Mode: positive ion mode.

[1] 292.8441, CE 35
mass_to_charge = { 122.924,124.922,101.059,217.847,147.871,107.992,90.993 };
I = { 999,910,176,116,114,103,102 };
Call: Likely inorganic or metal-containing ion. Confidence 0.80. It comes off at 8.1 min.

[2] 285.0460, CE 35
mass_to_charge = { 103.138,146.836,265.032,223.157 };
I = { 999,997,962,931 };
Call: Best ion formula, uncertain: C10H13N4O2S2+. A better scan would help confirm this. Some main peaks are unassigned, so the spectrum may be mixed. It comes off at 7.9 min.

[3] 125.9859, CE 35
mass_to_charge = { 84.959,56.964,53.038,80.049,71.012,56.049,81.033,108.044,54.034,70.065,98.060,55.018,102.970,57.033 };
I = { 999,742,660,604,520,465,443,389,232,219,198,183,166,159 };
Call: Formula: undetermined. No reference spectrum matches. The spectrum may be mixed. It comes off at 8.1 min.

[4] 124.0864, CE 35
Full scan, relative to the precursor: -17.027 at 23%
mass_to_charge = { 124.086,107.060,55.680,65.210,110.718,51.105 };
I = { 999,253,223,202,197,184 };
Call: Ion formula C6H10N3+; adduct and structure open. A better scan would help confirm this. It comes off at 8.0 min.

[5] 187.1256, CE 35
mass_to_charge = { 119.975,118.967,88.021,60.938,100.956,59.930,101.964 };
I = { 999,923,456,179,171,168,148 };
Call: Best ion formula, uncertain: C9H19N2S+. Some main peaks are unassigned, so the spectrum may be mixed. The spectrum may be mixed. It comes off at 7.9 min.

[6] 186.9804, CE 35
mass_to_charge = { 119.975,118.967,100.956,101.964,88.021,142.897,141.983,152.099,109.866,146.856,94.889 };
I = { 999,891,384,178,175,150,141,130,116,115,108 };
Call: Likely inorganic or metal-containing ion. Confidence 0.80. It comes off at 8.1 min.

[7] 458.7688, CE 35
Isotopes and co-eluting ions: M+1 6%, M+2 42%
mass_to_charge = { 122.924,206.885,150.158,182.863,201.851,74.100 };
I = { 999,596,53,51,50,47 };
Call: Likely inorganic or metal-containing ion. Confidence 0.65. It comes off at 8.1 min.

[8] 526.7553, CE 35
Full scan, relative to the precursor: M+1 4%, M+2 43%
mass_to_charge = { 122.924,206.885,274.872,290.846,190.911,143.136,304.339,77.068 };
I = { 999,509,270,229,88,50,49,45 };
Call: Likely inorganic or metal-containing ion. Confidence 0.80. It comes off at 8.1 min.

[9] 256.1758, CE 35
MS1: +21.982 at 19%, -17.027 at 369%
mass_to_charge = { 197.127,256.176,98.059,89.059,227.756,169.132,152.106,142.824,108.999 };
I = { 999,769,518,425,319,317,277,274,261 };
annotation = ["C10H17N2O2+ (loss of CH5N3)","C11H22N5O2+ (precursor)","C5H8NO+","","","C9H17N2O+ (loss of C2H5N3O)","C9H14NO+","",""]
Call: Likely formula C11H21N5O2 ([M+H]+, ion C11H22N5O2+). A better scan would help confirm this. Confidence 0.93. It comes off at 8.0 min.
Chance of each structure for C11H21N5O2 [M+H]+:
- 0.14 CC(C)C1NC(=O)C(CCCNC(=N)N)NC1=O (in silico)
- 0.03 CC1CC(C(N)=O)NC(=O)C1CCCN=C(N)N
- 0.03 CC1CC(NC(=O)CCCCN=C(N)N)C(=O)N1
- 0.80 not listed

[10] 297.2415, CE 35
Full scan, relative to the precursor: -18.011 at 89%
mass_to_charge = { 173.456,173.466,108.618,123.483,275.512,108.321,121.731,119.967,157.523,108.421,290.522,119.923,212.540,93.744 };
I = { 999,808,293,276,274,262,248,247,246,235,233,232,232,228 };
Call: Ion formula C18H33O3+; adduct and structure open. A better scan would help confirm this. Some main peaks are unassigned, so the spectrum may be mixed. It comes off at 8.0 min.

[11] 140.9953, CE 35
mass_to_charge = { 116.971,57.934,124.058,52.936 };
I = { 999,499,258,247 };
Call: Likely inorganic or metal-containing ion. Confidence 0.80. The spectrum may be mixed. It comes off at 8.0 min.

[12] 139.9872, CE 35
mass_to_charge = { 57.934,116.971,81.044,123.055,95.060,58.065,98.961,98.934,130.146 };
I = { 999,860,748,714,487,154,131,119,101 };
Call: Likely inorganic or metal-containing ion. A better scan would help confirm this. Confidence 0.78. The spectrum may be mixed. It comes off at 8.1 min.

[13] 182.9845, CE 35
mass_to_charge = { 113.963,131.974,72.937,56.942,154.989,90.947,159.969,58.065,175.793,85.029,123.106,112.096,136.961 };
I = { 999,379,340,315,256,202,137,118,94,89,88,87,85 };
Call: Likely inorganic or metal-containing ion. A better scan would help confirm this. Confidence 0.78. It comes off at 8.0 min.

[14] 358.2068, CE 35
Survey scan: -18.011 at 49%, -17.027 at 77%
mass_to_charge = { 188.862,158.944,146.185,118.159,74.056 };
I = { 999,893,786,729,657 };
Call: Best ion formula, uncertain: C15H28N5O5+. A better scan would help confirm this. Some main peaks are unassigned, so the spectrum may be mixed. It comes off at 7.9 min.

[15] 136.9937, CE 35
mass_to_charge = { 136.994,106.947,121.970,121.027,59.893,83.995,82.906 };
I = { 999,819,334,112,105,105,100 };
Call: Likely inorganic or metal-containing ion. Confidence 0.65. It comes off at 8.0 min.

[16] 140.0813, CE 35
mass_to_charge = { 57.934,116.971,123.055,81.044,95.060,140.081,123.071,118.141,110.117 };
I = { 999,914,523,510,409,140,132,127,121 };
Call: Likely formula C6H9N3O ([M+H]+, ion C6H10N3O+). Some main peaks are unassigned, so the spectrum may be mixed. The spectrum may be mixed. It comes off at 8.1 min.

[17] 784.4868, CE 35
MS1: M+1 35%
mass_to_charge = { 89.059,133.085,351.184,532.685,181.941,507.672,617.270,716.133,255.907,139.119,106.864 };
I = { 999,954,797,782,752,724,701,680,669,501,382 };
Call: Likely HO-PEG17-OH, OCCOCCOCCOCCOCCOCCOCCOCCOCCOCCOCCOCCOCCOCCOCCOCCOCCO (C34H70O18, [M+NH4]+). Some main peaks are unassigned, so the spectrum may be mixed. It comes off at 8.0 min.

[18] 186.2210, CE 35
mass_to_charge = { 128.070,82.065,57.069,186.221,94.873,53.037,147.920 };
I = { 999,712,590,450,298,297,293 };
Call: Best ion formula, uncertain: C12H28N+. Some main peaks are unassigned, so the spectrum may be mixed. It comes off at 8.0 min.

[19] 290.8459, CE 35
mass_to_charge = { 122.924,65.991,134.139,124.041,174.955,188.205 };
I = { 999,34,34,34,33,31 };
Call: Likely inorganic or metal-containing ion. Confidence 0.65. It comes off at 8.1 min.

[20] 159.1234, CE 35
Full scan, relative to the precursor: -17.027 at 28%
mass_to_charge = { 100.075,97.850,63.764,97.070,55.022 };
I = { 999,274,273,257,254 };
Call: Best ion formula, uncertain: C6H15N4O+. Some main peaks are unassigned, so the spectrum may be mixed. It comes off at 8.0 min.

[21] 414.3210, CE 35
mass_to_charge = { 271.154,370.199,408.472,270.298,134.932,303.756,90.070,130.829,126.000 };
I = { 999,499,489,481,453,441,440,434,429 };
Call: Best ion formula, uncertain: C23H44NO5+. A better scan would help confirm this. Some main peaks are unassigned, so the spectrum may be mixed. It comes off at 8.0 min.

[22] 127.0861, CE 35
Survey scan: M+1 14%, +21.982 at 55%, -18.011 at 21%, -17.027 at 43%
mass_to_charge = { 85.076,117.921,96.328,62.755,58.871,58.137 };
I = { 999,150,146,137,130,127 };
annotation = ["C4H9N2+ (loss of C2H2O)","","","","",""]
Call: Likely formula C6H10N2O ([M+H]+, ion C6H11N2O+). A better scan would help confirm this. Confidence 0.77. It comes off at 8.0 min.

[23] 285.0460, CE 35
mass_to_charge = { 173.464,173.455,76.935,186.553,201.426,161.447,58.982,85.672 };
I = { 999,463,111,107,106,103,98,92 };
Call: Best ion formula, uncertain: C10H13N4O2S2+. A better scan would help confirm this. Some main peaks are unassigned, so the spectrum may be mixed. It comes off at 8.0 min.

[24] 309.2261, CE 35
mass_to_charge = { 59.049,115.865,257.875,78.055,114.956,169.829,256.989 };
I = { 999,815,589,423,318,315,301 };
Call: Best ion formula, uncertain: C15H33O6+. A better scan would help confirm this. Some main peaks are unassigned, so the spectrum may be mixed. The spectrum may be mixed. It comes off at 8.0 min.

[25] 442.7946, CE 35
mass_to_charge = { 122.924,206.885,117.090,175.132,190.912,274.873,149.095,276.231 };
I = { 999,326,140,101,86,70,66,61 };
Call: Likely inorganic or metal-containing ion. A better scan would help confirm this. Confidence 0.78. The spectrum may be mixed. It comes off at 8.1 min.

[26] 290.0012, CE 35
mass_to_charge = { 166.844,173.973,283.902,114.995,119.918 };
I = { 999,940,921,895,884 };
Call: Likely inorganic or metal-containing ion. Confidence 0.65. It comes off at 8.0 min.

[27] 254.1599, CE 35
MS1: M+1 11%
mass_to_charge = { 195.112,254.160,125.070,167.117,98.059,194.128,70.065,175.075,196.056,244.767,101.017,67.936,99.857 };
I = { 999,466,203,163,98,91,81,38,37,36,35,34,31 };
annotation = ["C10H15N2O2+ (loss of CH5N3)","C11H20N5O2+ (precursor)","C6H9N2O+","C9H15N2O+ (loss of C2H5N3O)","C5H8NO+","C10H16N3O+ (loss of CH4N2O)","C4H8N+","","","","","",""]
Call: [M+H]+ of C11H19N5O2; a weak lead is Verpacamide A, NC(N)=NCCCC1NC(=O)C2CCCN2C1=O or something close to it. Class: Carboxylic acids and derivatives. Confidence 0.58. It comes off at 8.1 min.
Chance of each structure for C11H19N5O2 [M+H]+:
- 0.58 Verpacamide A, NC(N)=NCCCC1NC(=O)C2CCCN2C1=O
- 0.42 not listed

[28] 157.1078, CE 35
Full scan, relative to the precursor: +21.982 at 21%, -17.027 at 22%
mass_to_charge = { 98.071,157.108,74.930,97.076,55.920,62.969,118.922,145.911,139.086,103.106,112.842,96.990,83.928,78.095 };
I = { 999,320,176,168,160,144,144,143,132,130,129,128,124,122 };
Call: Ion formula C6H13N4O+; adduct and structure open. A better scan would help confirm this. It comes off at 8.0 min.

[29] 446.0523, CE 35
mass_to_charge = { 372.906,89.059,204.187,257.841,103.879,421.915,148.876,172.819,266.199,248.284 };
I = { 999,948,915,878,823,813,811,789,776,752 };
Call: Likely inorganic or metal-containing ion. Confidence 0.65. It comes off at 8.0 min.

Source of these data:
Source: Homo sapiens
Acquired on: Obitrap ID-X Tribrid
Study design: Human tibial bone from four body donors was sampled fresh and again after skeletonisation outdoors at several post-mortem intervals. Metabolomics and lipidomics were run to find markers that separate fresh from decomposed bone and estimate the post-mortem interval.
Material: tibial bone
Time: 219 days post-mortem
Decomposition stage: Skeletonised
Method: HILIC, positive ESI, metabolomics
Clinical group: deceased body donor
Dataset: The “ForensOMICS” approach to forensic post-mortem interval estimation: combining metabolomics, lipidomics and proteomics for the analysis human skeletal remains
